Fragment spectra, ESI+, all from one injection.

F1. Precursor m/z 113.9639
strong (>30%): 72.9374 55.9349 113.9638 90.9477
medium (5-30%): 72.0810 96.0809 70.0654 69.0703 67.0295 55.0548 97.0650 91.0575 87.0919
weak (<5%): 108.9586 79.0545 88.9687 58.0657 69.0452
Probably not a sample metabolite as such: iron adduct ion, FeC2H4NO+. Estimated probability 0.97. RT = 10.5 min

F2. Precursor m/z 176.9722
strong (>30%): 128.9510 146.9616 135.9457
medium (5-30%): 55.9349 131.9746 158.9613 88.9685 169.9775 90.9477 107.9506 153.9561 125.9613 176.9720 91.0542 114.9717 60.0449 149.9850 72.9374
Likely inorganic or metal-containing ion. Estimated probability 0.80. RT = 10.5 min

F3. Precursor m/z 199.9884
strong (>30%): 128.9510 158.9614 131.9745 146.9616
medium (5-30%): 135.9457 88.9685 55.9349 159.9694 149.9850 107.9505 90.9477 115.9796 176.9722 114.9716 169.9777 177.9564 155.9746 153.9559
Likely inorganic or metal-containing ion. Estimated probability 0.80. RT = 10.6 min

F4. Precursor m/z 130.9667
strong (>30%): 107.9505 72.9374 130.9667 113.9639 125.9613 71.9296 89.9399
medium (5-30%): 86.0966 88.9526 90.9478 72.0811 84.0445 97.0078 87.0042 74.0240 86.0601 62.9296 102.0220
Probably not a sample metabolite as such: iron adduct ion, FeC2H5NO2+. Estimated probability 0.97. RT = 10.5 min

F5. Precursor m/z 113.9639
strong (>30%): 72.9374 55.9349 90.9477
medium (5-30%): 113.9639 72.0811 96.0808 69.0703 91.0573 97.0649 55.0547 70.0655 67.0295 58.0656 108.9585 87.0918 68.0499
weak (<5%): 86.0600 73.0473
Probably not a sample metabolite as such: iron adduct ion, FeC2H4NO+. Estimated probability 0.97. RT = 10.6 min

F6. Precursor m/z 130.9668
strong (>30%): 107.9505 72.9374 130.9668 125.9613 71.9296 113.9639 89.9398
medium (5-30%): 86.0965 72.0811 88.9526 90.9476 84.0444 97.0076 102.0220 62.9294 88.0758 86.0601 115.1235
Probably not a sample metabolite as such: iron adduct ion, FeC2H5NO2+. Estimated probability 0.97. RT = 10.6 min

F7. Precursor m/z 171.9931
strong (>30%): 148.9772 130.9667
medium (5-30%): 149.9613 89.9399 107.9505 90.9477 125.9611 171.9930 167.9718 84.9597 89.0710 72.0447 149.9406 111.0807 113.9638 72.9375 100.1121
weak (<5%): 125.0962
Likely inorganic or metal-containing ion. Estimated probability 0.80. RT = 10.6 min

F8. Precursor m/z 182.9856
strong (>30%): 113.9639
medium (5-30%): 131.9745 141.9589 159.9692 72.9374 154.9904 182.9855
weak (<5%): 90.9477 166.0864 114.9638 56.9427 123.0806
Likely inorganic or metal-containing ion. Estimated probability 0.80. RT = 10.6 min

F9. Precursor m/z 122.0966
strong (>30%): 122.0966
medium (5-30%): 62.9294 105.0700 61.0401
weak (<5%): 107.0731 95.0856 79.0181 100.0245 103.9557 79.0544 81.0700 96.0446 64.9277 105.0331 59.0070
The ion is C8H12N+. RT = 10.5 min

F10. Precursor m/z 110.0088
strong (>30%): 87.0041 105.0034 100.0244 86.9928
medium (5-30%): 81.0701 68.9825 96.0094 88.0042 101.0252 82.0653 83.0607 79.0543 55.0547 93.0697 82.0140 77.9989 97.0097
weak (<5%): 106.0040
Probably not a sample metabolite as such: magnesium adduct ion, MgC3H4NO2+. Estimated probability 0.96. RT = 10.5 min

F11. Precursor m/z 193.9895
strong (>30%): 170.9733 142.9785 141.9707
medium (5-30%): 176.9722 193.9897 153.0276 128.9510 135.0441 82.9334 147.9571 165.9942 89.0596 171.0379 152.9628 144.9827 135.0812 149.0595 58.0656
Likely inorganic or metal-containing ion. Estimated probability 0.80. RT = 10.5 min

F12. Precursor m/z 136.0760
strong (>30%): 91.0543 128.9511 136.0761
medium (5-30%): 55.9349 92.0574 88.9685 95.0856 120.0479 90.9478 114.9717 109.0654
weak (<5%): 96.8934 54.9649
Best ion formula, uncertain: C8H10NO+. This scan alone may not settle the call. Estimated probability 0.89. RT = 10.6 min.
Assigned peaks: 136.0761 = precursor; 109.0654 = C7H9O+ (HCN lost); 91.0543 = C7H7+ (CH3NO lost)

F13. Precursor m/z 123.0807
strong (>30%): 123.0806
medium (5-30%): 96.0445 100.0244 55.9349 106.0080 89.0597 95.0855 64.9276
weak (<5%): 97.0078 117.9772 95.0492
Best ion formula, uncertain: C8H11O+. RT = 10.7 min

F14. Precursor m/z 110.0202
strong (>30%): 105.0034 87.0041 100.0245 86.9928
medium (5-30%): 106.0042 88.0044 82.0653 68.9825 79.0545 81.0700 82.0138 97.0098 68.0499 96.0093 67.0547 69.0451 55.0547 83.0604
Probably not a sample metabolite as such: magnesium adduct ion, MgC2H4N3O+. Estimated probability 0.65. RT = 10.5 min

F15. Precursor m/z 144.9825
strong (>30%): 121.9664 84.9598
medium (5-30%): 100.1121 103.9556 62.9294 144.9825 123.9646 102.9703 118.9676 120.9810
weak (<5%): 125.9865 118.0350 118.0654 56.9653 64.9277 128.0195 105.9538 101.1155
Likely inorganic or metal-containing ion. Estimated probability 0.80. RT = 10.5 min

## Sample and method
MS platform: Q Exactive
Run type: blank
Dataset: Nicotine Feeding Response Metabolomics
